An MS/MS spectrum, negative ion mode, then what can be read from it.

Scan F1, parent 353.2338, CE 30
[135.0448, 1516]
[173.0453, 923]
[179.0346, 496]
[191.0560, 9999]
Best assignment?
The ion is C20H33O5-. This scan alone may not settle the call. Some main peaks are unassigned, so the spectrum may be mixed. The spectrum may be mixed. RT 3.1 min.

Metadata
Organism: Ipomoea batatas
Instrument: Shimadzu LCMS-9030
Extract: 80% methanol
Method: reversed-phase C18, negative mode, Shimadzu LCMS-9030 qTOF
Strain: Bellevue
Material: leaves
This injection: sample source: leaves Biological Replication
Study: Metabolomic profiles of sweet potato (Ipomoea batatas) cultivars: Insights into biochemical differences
